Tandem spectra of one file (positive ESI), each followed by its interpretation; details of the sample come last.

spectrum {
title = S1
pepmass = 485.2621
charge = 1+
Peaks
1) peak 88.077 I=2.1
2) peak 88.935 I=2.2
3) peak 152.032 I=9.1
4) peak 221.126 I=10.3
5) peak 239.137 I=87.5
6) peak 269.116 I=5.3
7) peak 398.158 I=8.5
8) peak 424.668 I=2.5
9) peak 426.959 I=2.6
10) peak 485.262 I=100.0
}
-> Ion formula probably C25H38N2NaO6+. (p = 0.52). Retention 6.2 min.
Peaks: 152.032 C5H7NNaO3+ | 221.126 C10H18N2NaO2+ | 239.137 C10H20N2NaO3+ | 269.116 C15H18NaO3+ | 398.158 C20H25NNaO6+ (C5H13N lost) | 485.262 precursor

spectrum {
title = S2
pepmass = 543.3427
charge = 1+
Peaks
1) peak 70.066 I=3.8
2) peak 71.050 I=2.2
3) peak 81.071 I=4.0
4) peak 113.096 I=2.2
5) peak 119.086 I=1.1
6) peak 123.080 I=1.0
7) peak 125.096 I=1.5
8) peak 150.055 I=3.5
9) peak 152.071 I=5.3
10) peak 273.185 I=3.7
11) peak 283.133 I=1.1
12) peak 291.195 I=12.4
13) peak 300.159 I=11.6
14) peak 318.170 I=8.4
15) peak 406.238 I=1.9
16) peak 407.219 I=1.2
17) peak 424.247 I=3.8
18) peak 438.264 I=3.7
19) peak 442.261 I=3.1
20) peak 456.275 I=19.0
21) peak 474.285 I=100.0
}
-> Ion formula probably C31H47N2O6+. (p = 0.81). Retention 6.3 min.
Peaks: 81.071 C6H9+ | 152.071 C8H10NO2+ | 291.195 C18H27O3+ | 300.159 C18H22NO3+ | 318.170 C18H24NO4+ | 456.275 C27H38NO5+ (C4H9NO lost) | 474.285 C27H40NO6+ (C4H7N lost)

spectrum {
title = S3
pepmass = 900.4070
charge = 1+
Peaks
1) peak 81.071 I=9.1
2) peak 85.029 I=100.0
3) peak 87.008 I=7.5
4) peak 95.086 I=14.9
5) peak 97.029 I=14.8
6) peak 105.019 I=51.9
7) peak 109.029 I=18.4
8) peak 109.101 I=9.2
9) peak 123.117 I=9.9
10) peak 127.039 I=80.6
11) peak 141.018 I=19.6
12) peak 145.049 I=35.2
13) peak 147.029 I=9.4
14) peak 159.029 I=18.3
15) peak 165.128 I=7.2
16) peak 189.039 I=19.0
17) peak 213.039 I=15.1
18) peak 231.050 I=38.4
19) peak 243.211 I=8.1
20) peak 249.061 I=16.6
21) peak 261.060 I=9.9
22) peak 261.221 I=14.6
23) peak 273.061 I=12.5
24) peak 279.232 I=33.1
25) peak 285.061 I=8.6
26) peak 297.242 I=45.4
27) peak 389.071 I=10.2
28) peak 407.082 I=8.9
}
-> Ion formula probably C39H66NO22+. (p = 0.84). Retention 6.3 min.
Peaks: 81.071 C6H9+ | 85.029 C4H5O2+ | 87.008 C3H3O3+ | 95.086 C7H11+ | 97.029 C5H5O2+ | 105.019 C3H5O4+ | 109.029 C6H5O2+ | 109.101 C8H13+ | 123.117 C9H15+ | 127.039 C6H7O3+ | 141.018 C6H5O4+ | 145.049 C6H9O4+ | 147.029 C5H7O5+ | 159.029 C6H7O5+ | 165.128 C11H17O+ | 189.039 C7H9O6+ | 213.039 C9H9O6+ | 231.050 C9H11O7+ | 243.211 C18H27+ | 249.061 C9H13O8+ | 261.221 C18H29O+ | 273.061 C11H13O8+ | 279.232 C18H31O2+ | 285.061 C12H13O8+ | 297.242 C18H33O3+ | 389.071 C15H17O12+ | 407.082 C15H19O13+

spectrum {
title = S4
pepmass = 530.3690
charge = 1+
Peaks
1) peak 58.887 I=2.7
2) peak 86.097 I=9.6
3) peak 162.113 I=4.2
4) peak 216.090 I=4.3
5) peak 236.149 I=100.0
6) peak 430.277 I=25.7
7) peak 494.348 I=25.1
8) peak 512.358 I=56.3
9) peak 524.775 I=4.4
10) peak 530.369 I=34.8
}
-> Tentatively the lipid LDGTS 18:2;O2 (C28H51NO8, [M+H]+). (p = 0.59). Retention 6.4 min.
Peaks: 86.097 C5H12N+ | 162.113 C7H16NO3+ | 236.149 C10H22NO5+ | 494.348 C28H48NO6+ (2 H2O lost) | 512.358 C28H50NO7+ (H2O lost) | 530.369 precursor

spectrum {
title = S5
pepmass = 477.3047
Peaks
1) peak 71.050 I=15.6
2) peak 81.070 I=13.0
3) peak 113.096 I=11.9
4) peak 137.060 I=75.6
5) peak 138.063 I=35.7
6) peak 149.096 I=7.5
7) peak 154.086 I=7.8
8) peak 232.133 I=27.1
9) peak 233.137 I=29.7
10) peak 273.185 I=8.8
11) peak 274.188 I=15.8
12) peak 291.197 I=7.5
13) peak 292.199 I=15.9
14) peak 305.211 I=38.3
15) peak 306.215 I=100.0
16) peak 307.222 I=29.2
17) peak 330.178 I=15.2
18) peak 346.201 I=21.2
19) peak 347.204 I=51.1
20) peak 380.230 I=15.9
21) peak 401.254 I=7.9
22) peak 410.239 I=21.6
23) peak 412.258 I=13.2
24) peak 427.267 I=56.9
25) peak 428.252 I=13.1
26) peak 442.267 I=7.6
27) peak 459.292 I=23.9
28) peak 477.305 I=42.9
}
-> The ion is C27H42NO6+. The selected precursor is its M+1 isotope peak. Retention 6.4 min.

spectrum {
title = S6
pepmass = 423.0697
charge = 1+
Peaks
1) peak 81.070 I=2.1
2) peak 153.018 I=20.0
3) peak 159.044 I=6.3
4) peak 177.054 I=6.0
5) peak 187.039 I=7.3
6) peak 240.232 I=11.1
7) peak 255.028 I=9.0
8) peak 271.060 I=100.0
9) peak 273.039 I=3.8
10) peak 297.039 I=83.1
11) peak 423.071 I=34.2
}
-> By mass alone: 153.018 C7H5O4+. Ranked ion formulas (unconfirmed): C20H16NaO9+, score 0.15. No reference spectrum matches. Retention 6.8 min.

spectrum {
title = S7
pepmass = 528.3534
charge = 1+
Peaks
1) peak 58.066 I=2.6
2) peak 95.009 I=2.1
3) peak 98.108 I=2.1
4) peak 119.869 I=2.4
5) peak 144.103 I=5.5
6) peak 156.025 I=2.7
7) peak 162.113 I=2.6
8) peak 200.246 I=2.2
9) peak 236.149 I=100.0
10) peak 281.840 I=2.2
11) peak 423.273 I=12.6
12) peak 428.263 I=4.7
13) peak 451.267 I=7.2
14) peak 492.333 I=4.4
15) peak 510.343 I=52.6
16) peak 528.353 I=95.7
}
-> Tentatively the lipid LDGTS 18:3;O2 (C28H49NO8, [M+H]+). (p = 0.73). Retention 6.9 min.
Peaks: 144.103 C7H14NO2+ | 236.149 C10H22NO5+ | 492.333 C28H46NO6+ (2 H2O lost) | 510.343 C28H48NO7+ (H2O lost) | 528.353 precursor

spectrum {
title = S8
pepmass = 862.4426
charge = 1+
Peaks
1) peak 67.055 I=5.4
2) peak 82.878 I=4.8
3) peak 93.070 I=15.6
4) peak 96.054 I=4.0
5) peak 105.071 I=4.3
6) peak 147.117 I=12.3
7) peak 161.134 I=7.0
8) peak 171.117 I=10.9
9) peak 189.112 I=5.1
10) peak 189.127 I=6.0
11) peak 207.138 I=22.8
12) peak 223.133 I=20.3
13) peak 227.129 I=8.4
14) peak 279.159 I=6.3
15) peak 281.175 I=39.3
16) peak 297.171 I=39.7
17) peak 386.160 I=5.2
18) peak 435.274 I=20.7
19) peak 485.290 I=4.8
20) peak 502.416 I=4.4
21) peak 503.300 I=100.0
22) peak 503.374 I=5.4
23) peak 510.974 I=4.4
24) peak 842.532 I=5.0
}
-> Ion formula probably C41H68NO18+. Likely class: Steroids and steroid derivatives. (p = 0.81). Retention 6.9 min.
Peaks: 67.055 C5H7+ | 93.070 C7H9+ | 105.071 C8H9+ | 147.117 C11H15+ | 161.134 C12H17+ | 171.117 C13H15+ | 189.112 C9H17O4+ | 189.127 C13H17O+ | 207.138 C13H19O2+ | 223.133 C13H19O3+ | 227.129 C12H19O4+ | 279.159 C16H23O4+ | 281.175 C16H25O4+ | 297.171 C16H25O5+ | 386.160 C21H24NO6+ | 435.274 C25H39O6+ | 485.290 C29H41O6+ | 503.300 C29H43O7+ | 503.374 C31H51O5+

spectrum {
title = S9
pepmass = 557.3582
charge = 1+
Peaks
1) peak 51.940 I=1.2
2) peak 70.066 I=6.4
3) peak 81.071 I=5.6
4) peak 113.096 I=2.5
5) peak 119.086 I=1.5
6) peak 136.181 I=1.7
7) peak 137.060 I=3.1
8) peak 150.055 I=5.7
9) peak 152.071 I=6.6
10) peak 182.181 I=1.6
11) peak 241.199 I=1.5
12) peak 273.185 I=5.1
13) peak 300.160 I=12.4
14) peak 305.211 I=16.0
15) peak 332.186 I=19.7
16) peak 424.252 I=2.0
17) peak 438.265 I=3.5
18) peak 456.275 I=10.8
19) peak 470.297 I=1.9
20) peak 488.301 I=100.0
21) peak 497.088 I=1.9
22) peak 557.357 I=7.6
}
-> Ranked ion formulas (unconfirmed): C32H49N2O6+, score 0.60. Under C32H49N2O6+: fragments: 488.301 C28H42NO6+, 456.275 C27H38NO5+, 332.186 C19H26NO4+, 305.211 C19H29O3+, 300.160 C18H22NO3+, 273.185 C18H25O2+, 152.071 C8H10NO2+, 150.055 C8H8NO2+, 81.071 C6H9+, 70.066 C4H8N+. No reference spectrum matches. Retention 7.0 min.

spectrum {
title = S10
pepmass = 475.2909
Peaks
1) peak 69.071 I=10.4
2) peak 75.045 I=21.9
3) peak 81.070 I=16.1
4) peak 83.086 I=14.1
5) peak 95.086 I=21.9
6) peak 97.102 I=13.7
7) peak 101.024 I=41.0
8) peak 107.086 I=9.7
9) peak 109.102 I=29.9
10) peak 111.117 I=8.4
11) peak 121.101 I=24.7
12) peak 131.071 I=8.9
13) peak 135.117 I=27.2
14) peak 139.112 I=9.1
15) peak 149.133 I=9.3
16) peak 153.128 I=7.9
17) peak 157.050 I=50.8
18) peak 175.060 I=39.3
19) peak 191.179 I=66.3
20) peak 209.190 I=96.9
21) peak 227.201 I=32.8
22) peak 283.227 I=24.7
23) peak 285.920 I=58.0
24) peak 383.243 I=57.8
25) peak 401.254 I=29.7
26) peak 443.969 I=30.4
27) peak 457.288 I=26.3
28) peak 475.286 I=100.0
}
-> By mass alone: 157.050 C7H9O4+, 153.128 C10H17O+, 149.133 C11H17+, 139.112 C9H15O+, 135.117 C10H15+, 131.071 C6H11O3+, 121.101 C9H13+, 111.117 C8H15+, 109.102 C8H13+, 107.086 C8H11+, 101.024 C4H5O3+, 97.102 C7H13+, 95.086 C7H11+, 83.086 C6H11+, 81.070 C6H9+. Formula: undetermined. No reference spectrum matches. Retention 7.0 min.

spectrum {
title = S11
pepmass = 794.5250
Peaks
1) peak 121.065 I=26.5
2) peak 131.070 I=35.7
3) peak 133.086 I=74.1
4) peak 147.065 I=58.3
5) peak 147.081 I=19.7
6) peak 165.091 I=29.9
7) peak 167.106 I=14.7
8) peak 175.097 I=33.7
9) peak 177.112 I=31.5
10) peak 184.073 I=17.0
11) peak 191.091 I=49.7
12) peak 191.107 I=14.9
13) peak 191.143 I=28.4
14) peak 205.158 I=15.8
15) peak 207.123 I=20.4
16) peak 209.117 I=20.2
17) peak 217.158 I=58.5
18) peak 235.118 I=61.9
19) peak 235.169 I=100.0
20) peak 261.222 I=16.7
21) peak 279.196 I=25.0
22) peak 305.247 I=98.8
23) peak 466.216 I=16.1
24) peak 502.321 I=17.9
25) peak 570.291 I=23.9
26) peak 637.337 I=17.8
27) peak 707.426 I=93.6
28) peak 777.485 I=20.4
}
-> Ion C40H76NO14+, likely [M+NH4]+ of C40H72O14; structure open. Likely class: Benzene and substituted derivatives. This scan alone may not settle the call. (p = 0.91). Retention 7.1 min.
Peaks: 121.065 C8H9O+ | 131.070 C6H11O3+ | 133.086 C6H13O3+ | 147.065 C6H11O4+ | 147.081 C10H11O+ | 165.091 C10H13O2+ | 167.106 C10H15O2+ | 175.097 C8H15O4+ | 177.112 C8H17O4+ | 184.073 C9H12O4+• | 191.091 C8H15O5+ | 191.107 C12H15O2+ | 191.143 C13H19O+ | 207.123 C9H19O5+ | 209.117 C12H17O3+ | 217.158 C15H21O+ | 235.118 C10H19O6+ | 235.169 C15H23O2+ | 261.222 C18H29O+ | 279.196 C17H27O3+
Ranked candidates for C40H72O14 [M+NH4]+: CCC(C)(C)c1ccc(OCCOCCOCCOCCOCCOCCOCCOCCOCCOCCOCCOCC(=O)O)c(C(C)(C)CC)c1 (in silico) (0.17) | not listed (0.83)

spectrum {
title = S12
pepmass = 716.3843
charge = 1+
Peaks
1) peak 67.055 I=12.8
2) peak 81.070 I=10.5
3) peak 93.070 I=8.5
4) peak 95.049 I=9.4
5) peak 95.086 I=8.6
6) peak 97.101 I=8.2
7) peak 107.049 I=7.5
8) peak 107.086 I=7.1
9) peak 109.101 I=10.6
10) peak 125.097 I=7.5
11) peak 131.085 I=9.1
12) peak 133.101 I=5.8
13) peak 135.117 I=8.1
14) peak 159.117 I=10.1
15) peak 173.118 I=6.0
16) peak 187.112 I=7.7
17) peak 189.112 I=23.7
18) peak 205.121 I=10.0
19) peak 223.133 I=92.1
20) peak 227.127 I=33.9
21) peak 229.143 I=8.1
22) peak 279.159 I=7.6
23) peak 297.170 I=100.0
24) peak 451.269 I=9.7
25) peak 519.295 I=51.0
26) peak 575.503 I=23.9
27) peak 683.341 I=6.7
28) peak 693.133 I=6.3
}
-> By mass alone: 173.118 C9H17O3+, 159.117 C12H15+, 135.117 C10H15+, 133.101 C10H13+, 131.085 C10H11+, 125.097 C8H13O+, 109.101 C8H13+, 107.086 C8H11+, 107.049 C7H7O+, 97.101 C7H13+, 95.086 C7H11+, 95.049 C6H7O+, 93.070 C7H9+, 81.070 C6H9+. Formula: undetermined. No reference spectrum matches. Retention 7.2 min.

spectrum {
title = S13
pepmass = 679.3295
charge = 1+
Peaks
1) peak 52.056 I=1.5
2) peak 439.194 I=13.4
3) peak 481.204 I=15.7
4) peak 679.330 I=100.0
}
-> Ion formula probably C33H52NaO13+. (p = 0.52). Retention 7.2 min.
Peaks: 439.194 C20H32NaO9+ | 481.204 C22H34NaO10+ (C11H18O3 lost) | 679.330 precursor

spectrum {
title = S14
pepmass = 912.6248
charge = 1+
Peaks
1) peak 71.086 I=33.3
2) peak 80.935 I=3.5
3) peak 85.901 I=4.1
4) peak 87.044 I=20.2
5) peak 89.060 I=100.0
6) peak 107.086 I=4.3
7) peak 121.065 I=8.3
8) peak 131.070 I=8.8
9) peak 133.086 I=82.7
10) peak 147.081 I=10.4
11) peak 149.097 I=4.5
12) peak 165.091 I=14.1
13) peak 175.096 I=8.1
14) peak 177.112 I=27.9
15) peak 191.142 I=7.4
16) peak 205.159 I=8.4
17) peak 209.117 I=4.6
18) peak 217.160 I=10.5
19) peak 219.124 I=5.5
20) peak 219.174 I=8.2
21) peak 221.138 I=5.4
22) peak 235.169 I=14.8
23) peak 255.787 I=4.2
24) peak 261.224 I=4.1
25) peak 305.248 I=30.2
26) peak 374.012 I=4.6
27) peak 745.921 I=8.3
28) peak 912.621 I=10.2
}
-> Ion formula probably C46H90NO16+. (p = 0.52). Retention 7.2 min.
Peaks: 71.086 C5H11+ | 87.044 C4H7O2+ | 89.060 C4H9O2+ | 107.086 C8H11+ | 121.065 C8H9O+ | 131.070 C6H11O3+ | 133.086 C6H13O3+ | 147.081 C10H11O+ | 149.097 C10H13O+ | 165.091 C10H13O2+ | 175.096 C8H15O4+ | 177.112 C8H17O4+ | 205.159 C14H21O+ | 217.160 C15H21O+ | 219.174 C15H23O+ | 235.169 C15H23O2+ | 305.248 C20H33O2+ | 912.621 precursor
Ranked candidates for C46H86O16 [M+NH4]+: CCCCCCCCCCc1ccc(OCCOCCOCCOCCOCCOCCOCCOCCOCCOCCOCCOCCOCCOCCOCCO)cc1 (in silico) (0.13) | not listed (0.87)

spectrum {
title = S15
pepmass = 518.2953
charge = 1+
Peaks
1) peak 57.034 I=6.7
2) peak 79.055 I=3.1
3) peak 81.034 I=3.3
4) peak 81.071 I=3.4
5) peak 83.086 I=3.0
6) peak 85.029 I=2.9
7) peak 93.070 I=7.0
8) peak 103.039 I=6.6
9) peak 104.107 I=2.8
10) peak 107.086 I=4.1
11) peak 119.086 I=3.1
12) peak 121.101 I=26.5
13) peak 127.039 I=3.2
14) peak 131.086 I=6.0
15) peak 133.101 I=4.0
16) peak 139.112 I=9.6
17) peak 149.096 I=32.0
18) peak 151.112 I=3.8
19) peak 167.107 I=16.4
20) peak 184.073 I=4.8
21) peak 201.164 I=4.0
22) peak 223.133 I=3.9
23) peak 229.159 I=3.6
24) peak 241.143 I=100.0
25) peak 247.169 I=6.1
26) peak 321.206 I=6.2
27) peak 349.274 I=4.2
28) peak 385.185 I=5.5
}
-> Ion formula probably C25H44NO10+. This ion alone may not settle the call. (p = 0.59). Retention 7.3 min.
Peaks: 57.034 C3H5O+ | 93.070 C7H9+ | 103.039 C4H7O3+ | 107.086 C8H11+ | 121.101 C9H13+ | 131.086 C10H11+ | 133.101 C10H13+ | 139.112 C9H15O+ | 149.096 C10H13O+ | 167.107 C10H15O2+ | 201.164 C15H21+ | 241.143 C13H21O4+ | 247.169 C16H23O2+ | 321.206 C19H29O4+ (C6H15NO6 lost) | 349.274 C22H37O3+ (C3H7NO7 lost) | 385.185 C19H29O8+ (C6H15NO2 lost)

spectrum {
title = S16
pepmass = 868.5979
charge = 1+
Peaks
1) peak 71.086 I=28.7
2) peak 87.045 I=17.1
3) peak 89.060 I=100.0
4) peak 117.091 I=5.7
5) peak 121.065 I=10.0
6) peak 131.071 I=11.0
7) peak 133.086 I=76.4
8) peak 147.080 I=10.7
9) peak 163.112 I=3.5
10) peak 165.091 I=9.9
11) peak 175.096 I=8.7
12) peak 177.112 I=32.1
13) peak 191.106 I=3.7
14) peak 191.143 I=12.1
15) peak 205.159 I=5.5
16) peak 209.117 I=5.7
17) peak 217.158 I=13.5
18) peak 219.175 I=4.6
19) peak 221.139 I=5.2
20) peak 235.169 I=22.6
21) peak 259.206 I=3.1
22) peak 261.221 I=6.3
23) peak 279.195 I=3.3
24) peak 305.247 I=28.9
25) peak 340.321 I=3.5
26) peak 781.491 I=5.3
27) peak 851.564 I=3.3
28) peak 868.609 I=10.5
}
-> Ion formula probably C44H86NO15+. (p = 0.59). Retention 7.3 min.
Peaks: 71.086 C5H11+ | 87.045 C4H7O2+ | 89.060 C4H9O2+ | 117.091 C6H13O2+ | 121.065 C8H9O+ | 131.071 C6H11O3+ | 133.086 C6H13O3+ | 147.080 C10H11O+ | 165.091 C10H13O2+ | 175.096 C8H15O4+ | 177.112 C8H17O4+ | 191.143 C13H19O+ | 205.159 C14H21O+ | 209.117 C12H17O3+ | 217.158 C15H21O+ | 219.175 C15H23O+ | 221.139 C10H21O5+ | 235.169 C15H23O2+ | 261.221 C18H29O+ | 305.247 C20H33O2+ | 868.609 precursor
Ranked candidates for C44H82O15 [M+NH4]+: CCCCCCCCCCc1ccc(OCCOCCOCCOCCOCCOCCOCCOCCOCCOCCOCCOCCOCCOCCO)cc1 (in silico) (0.22) | not listed (0.78)

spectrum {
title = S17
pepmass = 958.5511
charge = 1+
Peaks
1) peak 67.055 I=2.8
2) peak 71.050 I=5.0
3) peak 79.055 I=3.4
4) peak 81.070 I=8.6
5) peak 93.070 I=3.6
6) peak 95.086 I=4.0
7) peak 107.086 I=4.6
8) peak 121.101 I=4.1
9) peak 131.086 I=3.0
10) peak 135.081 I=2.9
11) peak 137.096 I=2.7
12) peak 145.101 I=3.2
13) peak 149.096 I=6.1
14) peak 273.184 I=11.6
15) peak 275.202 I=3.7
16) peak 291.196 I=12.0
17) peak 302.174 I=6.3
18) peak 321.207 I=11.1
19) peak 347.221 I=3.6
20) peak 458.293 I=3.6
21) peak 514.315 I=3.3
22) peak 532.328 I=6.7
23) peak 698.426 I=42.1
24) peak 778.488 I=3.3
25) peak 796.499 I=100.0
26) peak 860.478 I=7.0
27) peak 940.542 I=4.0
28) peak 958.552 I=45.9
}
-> Precursor loses C6H10O5 to 796.499. By mass alone: 149.096 C10H13O+, 81.070 C6H9+. Formula: undetermined. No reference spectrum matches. Retention 7.3 min.

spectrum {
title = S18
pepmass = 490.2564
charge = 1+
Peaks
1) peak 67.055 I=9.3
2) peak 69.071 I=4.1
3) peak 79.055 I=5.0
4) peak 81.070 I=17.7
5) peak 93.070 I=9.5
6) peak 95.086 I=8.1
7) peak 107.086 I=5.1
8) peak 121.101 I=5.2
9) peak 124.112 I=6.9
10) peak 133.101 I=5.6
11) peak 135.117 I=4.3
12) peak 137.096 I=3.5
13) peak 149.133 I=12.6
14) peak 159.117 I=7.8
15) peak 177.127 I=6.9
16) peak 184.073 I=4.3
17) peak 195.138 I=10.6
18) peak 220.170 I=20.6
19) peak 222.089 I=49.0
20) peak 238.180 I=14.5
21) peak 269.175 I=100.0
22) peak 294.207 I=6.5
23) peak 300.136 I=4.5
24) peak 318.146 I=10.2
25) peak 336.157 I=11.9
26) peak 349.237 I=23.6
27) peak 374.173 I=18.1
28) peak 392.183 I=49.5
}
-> Precursor loses C2H8NO4P to 349.237. Ranked ion formulas (unconfirmed): C23H41NO8P+, score 0.90. Top candidate: [M+H]+ of C23H40NO8P. Under C23H41NO8P+: assigned ions: 392.183 C17H31NO7P+, 374.173 C17H29NO6P+, 349.237 C21H33O4+, 336.157 C14H27NO6P+, 300.136 C14H23NO4P+, 294.207 C17H28NO3+, 269.175 C15H25O4+, 238.180 C14H24NO2+, 222.089 C8H17NO4P+, 220.170 C14H22NO+, 195.138 C12H19O2+, 184.073 C5H15NO4P+, 177.127 C12H17O+, 159.117 C12H15+, 149.133 C11H17+, 135.117 C10H15+, 133.101 C10H13+, 124.112 C8H14N+, 121.101 C9H13+, 107.086 C8H11+, 95.086 C7H11+, 93.070 C7H9+, 81.070 C6H9+, 79.055 C6H7+, 69.071 C5H9+, 67.055 C5H7+. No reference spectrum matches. Retention 7.4 min.

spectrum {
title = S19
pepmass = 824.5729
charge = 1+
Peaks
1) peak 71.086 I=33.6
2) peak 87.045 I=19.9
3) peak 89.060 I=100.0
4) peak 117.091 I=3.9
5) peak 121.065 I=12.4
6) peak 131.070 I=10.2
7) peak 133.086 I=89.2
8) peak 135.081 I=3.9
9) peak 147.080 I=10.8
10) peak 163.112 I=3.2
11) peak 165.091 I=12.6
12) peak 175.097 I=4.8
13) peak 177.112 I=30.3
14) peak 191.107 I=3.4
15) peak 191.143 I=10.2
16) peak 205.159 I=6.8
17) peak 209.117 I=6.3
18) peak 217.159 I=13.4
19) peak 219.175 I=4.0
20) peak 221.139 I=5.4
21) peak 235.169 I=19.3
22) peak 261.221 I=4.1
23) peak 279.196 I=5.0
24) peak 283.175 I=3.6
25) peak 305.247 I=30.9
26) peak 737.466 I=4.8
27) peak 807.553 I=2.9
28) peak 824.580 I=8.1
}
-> Ion C42H82NO14+, likely [M+NH4]+ of C42H78O14; structure open. (p = 0.86). Retention 7.4 min.
Peaks: 71.086 C5H11+ | 87.045 C4H7O2+ | 89.060 C4H9O2+ | 121.065 C8H9O+ | 131.070 C6H11O3+ | 133.086 C6H13O3+ | 147.080 C10H11O+ | 165.091 C10H13O2+ | 175.097 C8H15O4+ | 177.112 C8H17O4+ | 191.143 C13H19O+ | 205.159 C14H21O+ | 209.117 C12H17O3+ | 217.159 C15H21O+ | 219.175 C15H23O+ | 221.139 C10H21O5+ | 235.169 C15H23O2+ | 261.221 C18H29O+ | 279.196 C17H27O3+ | 305.247 C20H33O2+ | 824.580 precursor
Ranked candidates for C42H78O14 [M+NH4]+: CCCCCCCCCCc1ccc(OCCOCCOCCOCCOCCOCCOCCOCCOCCOCCOCCOCCOCCO)cc1 (in silico) (0.19) | not listed (0.81)

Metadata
Organism listed for the study: Viridiplantae
Instrument: Orbitrap Fusion
Setting: botanical garden, adult live plants
Study: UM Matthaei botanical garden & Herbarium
